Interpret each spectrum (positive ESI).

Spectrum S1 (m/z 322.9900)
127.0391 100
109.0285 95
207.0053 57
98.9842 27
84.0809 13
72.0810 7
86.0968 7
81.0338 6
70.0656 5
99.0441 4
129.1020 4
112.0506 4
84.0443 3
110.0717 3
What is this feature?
Fragments with one fitting formula: 109.0285 C6H5O2+, 86.0968 C5H12N+, 84.0809 C5H10N+, 81.0338 C5H5O+, 72.0810 C4H10N+. Ranked ion formulas (unconfirmed): C10H8KN2O8+ (72% of fragment height). RT 0.5 min.

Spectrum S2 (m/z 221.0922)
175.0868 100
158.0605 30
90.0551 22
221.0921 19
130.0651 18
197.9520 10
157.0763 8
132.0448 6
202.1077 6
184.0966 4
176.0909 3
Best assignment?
[M+H]+ of C11H12N2O3; best candidate, uncertain: Oxindolylalanine, NC(CC1C(=O)Nc2ccccc21)C(=O)O. RT 0.5 min.
Annotated peaks: 221.0921 C11H13N2O3+ (precursor); 175.0868 C10H11N2O+ loss of CH2O2; 158.0605 C10H8NO+ loss of CH5NO2; 157.0763 C10H9N2+ loss of CH2O2 + H2O; 132.0448 C8H6NO+ loss of C3H7NO2; 130.0651 C9H8N+ loss of C2H5NO3; 90.0551 C3H8NO2+
Possible structures for C11H12N2O3 [M+H]+ (probability): Oxindolylalanine, NC(CC1C(=O)Nc2ccccc21)C(=O)O 62%; O=C(O)C1CC2c3ccccc3NOC2N1 4%; 2-(3-amino-2-oxo-3,4-dihydro-1H-quinolin-4-yl)acetic acid, NC1C(=O)Nc2ccccc2C1CC(=O)O 4%; O=C(O)C1CC2(O)c3ccccc3NC2N1 3%; something else 27%

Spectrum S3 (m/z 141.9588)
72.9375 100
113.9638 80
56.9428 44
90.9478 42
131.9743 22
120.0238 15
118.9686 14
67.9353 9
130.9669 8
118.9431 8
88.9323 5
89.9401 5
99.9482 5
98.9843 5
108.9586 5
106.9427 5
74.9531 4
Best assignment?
Likely inorganic or metal-containing ion. RT 0.5 min.

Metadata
Species: Mus musculus
Instrument: Q Exactive
Preparation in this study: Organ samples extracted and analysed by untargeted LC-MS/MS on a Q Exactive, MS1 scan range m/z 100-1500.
Material: thymus
Sex: female
Project: ABX 3D Mouse Plates 22-28
